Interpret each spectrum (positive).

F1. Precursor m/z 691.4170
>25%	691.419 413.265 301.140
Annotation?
Tentative composition C40H60NaO8+. Estimated probability 0.68. Elutes at 3.6 min.
Peaks: 301.140 = C16H22NaO4+; 691.419 = precursor

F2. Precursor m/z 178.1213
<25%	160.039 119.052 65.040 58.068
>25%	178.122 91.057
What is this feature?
Tentative composition C11H16NO+. Elutes at 0.9 min.

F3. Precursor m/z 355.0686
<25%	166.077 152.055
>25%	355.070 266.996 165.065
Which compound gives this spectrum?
Tentative composition C26H12P+. Possibly formed in the source. Elutes at 6.2 min.

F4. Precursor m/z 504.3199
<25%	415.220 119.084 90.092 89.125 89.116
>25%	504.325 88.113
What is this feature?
Fragments with one fitting formula: 119.084 C9H11+, 88.113 C5H14N+. Formula: undetermined. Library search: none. Elutes at 0.7 min.

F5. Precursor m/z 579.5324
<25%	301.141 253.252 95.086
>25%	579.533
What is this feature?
Tentative formulas, best first: C37H71O4+ (82% of fragment height). Under C37H71O4+: peaks explained: 253.252 C17H33O+, 95.086 C7H11+. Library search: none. Elutes at 6.0 min.

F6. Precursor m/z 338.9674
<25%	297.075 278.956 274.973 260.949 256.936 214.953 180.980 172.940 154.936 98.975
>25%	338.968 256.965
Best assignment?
Reads as inorganic or metal-containing ion. Estimated probability 0.80. Elutes at 2.4 min.

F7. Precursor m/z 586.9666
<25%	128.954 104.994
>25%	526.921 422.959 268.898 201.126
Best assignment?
Reads as inorganic or metal-containing ion. Estimated probability 0.65. Elutes at 0.5 min.

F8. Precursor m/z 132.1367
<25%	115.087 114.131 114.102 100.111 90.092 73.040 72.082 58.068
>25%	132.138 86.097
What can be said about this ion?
Fragments with one fitting formula: 100.111 C6H14N+. Formula: undetermined. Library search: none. Elutes at 2.8 min.

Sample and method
Sample: run type: standard; method: QTOF positive mode; material: lipid standards
Data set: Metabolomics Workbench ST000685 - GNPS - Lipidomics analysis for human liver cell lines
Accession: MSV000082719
